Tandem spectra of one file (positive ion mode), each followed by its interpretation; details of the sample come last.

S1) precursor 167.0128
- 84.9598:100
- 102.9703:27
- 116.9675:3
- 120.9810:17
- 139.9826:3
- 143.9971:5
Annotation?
Reads as inorganic or metal-containing ion. (p = 0.80). RT 2.5 min.

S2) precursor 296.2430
- 57.0343:7 (C3H5O+)
- 59.0496:100 (C3H7O+)
- 70.0656:5
- 117.0911:40 (C6H13O2+)
- 136.0635:7
- 175.1355:9
- 251.1850:36 (C12H27O5+ (loss of C2H7N))
- 252.1917:3
What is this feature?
Best ion formula, uncertain: C14H34NO5+. (p = 0.71). RT 2.5 min.
Candidates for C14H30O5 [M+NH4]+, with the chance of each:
CCOCC(C)OCC(C)OCC(C)OCC(C)O 27%
2-[2-[2-(2-ethoxypropoxy)propoxy]propoxy]propan-1-ol, CCOC(C)COC(C)COC(C)COC(C)CO 8%
CCOCCCOCCCOCCCOCCCO (in silico) 3%
none of these 62%

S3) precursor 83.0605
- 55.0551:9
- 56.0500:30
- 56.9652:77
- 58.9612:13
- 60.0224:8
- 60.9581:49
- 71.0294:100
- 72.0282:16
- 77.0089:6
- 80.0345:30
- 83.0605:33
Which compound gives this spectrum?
Best ion formula, uncertain: C4H7N2+. This spectrum alone may not be enough to confirm it. Some main peaks are unassigned, so the spectrum may be mixed. RT 2.5 min.

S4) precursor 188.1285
- 55.0547:9 (C4H7+)
- 79.0550:7 (C6H7+)
- 83.0855:16 (C6H11+)
- 88.0223:8
- 97.1012:27 (C7H13+ (loss of C2H5NO3))
- 107.0855:37 (C8H11+ (loss of CH7NO3))
- 124.1120:16 (C8H14N+ (loss of CH2O2 + H2O))
- 125.0963:44 (C8H13O+ (loss of CH5NO2))
- 135.0806:26 (C9H11O+ (loss of 2 H2O + NH3))
- 142.1229:24 (C8H16NO+ (loss of CH2O2))
- 152.1091:8
- 153.0930:17
- 170.1176:100 (C9H16NO2+ (loss of H2O))
- 171.1230:14
Which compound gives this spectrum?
Tentatively 9-amino-9-oxononanoic acid, NC(=O)CCCCCCCC(=O)O (C9H17NO3, [M+H]+). (p = 0.52). RT 2.2 min.
Candidates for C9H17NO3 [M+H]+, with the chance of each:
9-amino-9-oxononanoic acid, NC(=O)CCCCCCCC(=O)O 52%
8-amino-7-oxononanoic acid, CC(N)C(=O)CCCCCC(=O)O 7%
8-amino-2-methyl-8-oxooctanoic acid, CC(CCCCCC(N)=O)C(=O)O 5%
none of these 36%

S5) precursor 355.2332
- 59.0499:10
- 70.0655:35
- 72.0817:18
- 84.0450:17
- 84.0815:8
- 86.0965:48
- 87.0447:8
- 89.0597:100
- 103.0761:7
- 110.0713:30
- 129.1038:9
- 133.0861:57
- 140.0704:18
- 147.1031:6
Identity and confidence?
Candidate ion formulas, none certain: C17H31N4O4+ (79% of fragment height). Fragments with one fitting formula: 103.0761 C5H11O2+, 89.0597 C4H9O2+, 87.0447 C4H7O2+, 86.0965 C5H12N+, 84.0815 C5H10N+, 84.0450 C4H6NO+, 72.0817 C4H10N+, 70.0655 C4H8N+, 59.0499 C3H7O+. RT 2.4 min.

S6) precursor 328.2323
- 59.0496:25 (C3H7O+)
- 70.0655:9
- 72.0811:9
- 86.0965:13
- 87.0441:6 (C4H7O2+)
- 89.0597:100 (C4H9O2+)
- 90.0631:6
- 103.0755:19 (C5H11O2+)
- 133.0861:51 (C6H13O3+)
- 147.1017:19 (C7H15O3+)
- 177.1147:8
- 184.1218:7
- 191.1279:6
- 311.2057:19 (C14H31O7+ (loss of NH3))
Identity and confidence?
Tentatively COCCOCCOCCOCCOCCOCCOC (C14H30O7, [M+NH4]+). Class: Organooxygen compounds. (p = 0.58). RT 2.2 min.
Candidates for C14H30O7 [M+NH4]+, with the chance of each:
COCCOCCOCCOCCOCCOCCOC 58%
none of these 42%

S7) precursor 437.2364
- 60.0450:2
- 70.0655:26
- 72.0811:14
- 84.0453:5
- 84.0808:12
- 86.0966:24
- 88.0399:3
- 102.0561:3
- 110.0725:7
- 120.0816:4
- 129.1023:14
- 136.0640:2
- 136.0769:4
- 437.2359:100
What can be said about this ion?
Fragments with one fitting formula: 136.0769 C8H10NO+, 120.0816 C8H10N+, 102.0561 C4H8NO2+, 88.0399 C3H6NO2+, 86.0966 C5H12N+, 84.0808 C5H10N+, 84.0453 C4H6NO+, 72.0811 C4H10N+, 70.0655 C4H8N+, 60.0450 C2H6NO+. RT 2.2 min.

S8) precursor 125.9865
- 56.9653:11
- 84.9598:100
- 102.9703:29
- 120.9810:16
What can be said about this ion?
Likely calcium adduct ion: CaC3H4NO2+. (p = 0.65). RT 2.4 min.

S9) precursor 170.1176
- 55.0547:31 (C4H7+)
- 67.0546:22 (C5H7+)
- 72.0447:59 (C3H6NO+ (loss of C6H10O))
- 79.0544:25 (C6H7+ (loss of C3H9NO2))
- 83.0857:54 (C6H11+ (loss of C3H5NO2))
- 89.0710:100
- 97.1012:61 (C7H13+ (loss of C2H3NO2))
- 107.0856:51 (C8H11+ (loss of CH5NO2))
- 109.1013:18 (C8H13+ (loss of CH3NO2))
- 124.1123:29 (C8H14N+ (loss of CH2O2))
- 125.0963:62 (C8H13O+ (loss of CH3NO))
- 135.0807:23 (C9H11O+ (loss of H2O + NH3))
- 148.9772:18
- 170.1176:34 (precursor)
What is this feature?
The ion is C9H16NO2+. (p = 1.00). RT 2.2 min.

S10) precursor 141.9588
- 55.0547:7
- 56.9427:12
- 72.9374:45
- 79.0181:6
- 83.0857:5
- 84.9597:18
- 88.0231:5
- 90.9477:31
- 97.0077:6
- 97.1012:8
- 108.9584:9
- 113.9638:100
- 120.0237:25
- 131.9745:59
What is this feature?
Reads as inorganic or metal-containing ion. (p = 0.80). RT 2.5 min.

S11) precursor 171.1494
- 55.0548:14 (C4H7+)
- 67.0546:14 (C5H7+)
- 72.0447:61 (C3H6NO+ (loss of C6H13N))
- 83.0857:24 (C6H11+ (loss of C3H8N2O))
- 89.0710:88 (C3H9N2O+ (loss of C6H10))
- 97.1022:13 (C7H13+ (loss of C2H6N2O))
- 107.0857:12 (C8H11+ (loss of CH8N2O))
- 109.1013:26 (C8H13+ (loss of CH6N2O))
- 122.0194:34
- 125.0961:14 (C8H13O+ (loss of CH6N2))
- 148.9771:29
- 149.9407:12
- 150.0143:68
- 171.1492:100 (precursor)
What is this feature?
Tentatively 3-Cyclohexyl-1,1-dimethylurea, CN(C)C(=O)NC1CCCCC1 (C9H18N2O, [M+H]+). (p = 0.60). RT 2.2 min.
Candidates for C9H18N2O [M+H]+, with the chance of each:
3-Cyclohexyl-1,1-dimethylurea, CN(C)C(=O)NC1CCCCC1 60%
none of these 40%

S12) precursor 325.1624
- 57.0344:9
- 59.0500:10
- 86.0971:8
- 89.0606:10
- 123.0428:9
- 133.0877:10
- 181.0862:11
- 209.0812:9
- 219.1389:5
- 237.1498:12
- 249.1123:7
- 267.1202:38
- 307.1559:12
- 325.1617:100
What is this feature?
Fragments with one fitting formula: 89.0606 C4H9O2+, 86.0971 C5H12N+, 59.0500 C3H7O+, 57.0344 C3H5O+. RT 2.5 min.

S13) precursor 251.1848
- 57.0341:5 (C3H5O+)
- 59.0496:100 (C3H7O+)
- 60.0529:5
- 117.0910:16 (C6H13O2+)
- 193.0867:4
- 247.0486:4
Best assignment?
Tentatively Tetrapropylene glycol, CC(O)COC(C)COC(C)COC(C)CO (C12H26O5, [M+H]+). Class: Organooxygen compounds. (p = 0.52). RT 2.4 min.
Candidates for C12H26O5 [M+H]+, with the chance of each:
Tetrapropylene glycol, CC(O)COC(C)COC(C)COC(C)CO 52%
CC(O)COCC(C)OC(C)COCC(C)O 7%
1-[2-[2-(2-hydroxypropoxy)propoxy]propoxy]propan-2-ol, CC(O)COCC(C)OCC(C)OCC(C)O 6%
3-[3-[3-(3-hydroxypropoxy)propoxy]propoxy]propan-1-ol, OCCCOCCCOCCCOCCCO 4%
none of these 31%

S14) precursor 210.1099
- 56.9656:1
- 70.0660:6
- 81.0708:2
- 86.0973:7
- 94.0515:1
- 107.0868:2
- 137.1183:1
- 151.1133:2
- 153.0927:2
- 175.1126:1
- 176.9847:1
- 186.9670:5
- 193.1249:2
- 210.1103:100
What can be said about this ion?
The ion is C9H17NNaO3+. Another ion of the same compound would help confirm this. RT 2.2 min.

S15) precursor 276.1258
- 86.0059:11 (C3H4NS+)
- 93.0699:13 (C7H9+)
- 97.0107:19 (C5H5S+)
- 109.1012:13 (C8H13+)
- 132.0116:27 (C4H6NO2S+)
- 137.0964:8 (C9H13O+)
- 154.1227:24 (C9H16NO+)
- 172.1332:13 (C9H18NO2+)
- 195.0840:12 (C11H15OS+ (loss of CH7NO3))
- 212.1105:33 (C11H18NOS+ (loss of CH2O2 + H2O))
- 230.1207:24 (C11H20NO2S+ (loss of CH2O2))
- 258.1154:21 (C12H20NO3S+ (loss of H2O))
- 259.0992:11 (C12H19O4S+ (loss of NH3))
- 276.1258:100 (precursor)
Best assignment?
Tentatively 2-(7-carboxyheptyl)-1,3-thiazolidine-4-carboxylic acid, O=C(O)CCCCCCCC1NC(C(=O)O)CS1 (C12H21NO4S, [M+H]+). Class: Carboxylic acids and derivatives. (p = 0.68). RT 2.4 min.
Candidates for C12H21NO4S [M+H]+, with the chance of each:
2-(7-carboxyheptyl)-1,3-thiazolidine-4-carboxylic acid, O=C(O)CCCCCCCC1NC(C(=O)O)CS1 68%
none of these 32%

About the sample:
Source: Mus musculus
Instrument: Q-Exactive
Preparation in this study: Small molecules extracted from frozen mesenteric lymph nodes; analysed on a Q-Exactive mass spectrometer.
Time: 6 weeks
Latitude and longitude as deposited: 32.84 N, 117.26 W
Material: mesenteric lymph node
Treatment: IHH exposure in chamber
Medium: high-fat diet
Genotype: LDLR knockout
Dataset: Mouse Mesenteric Lymph Node Metabolites
Keywords: Mouse, Lymph Node
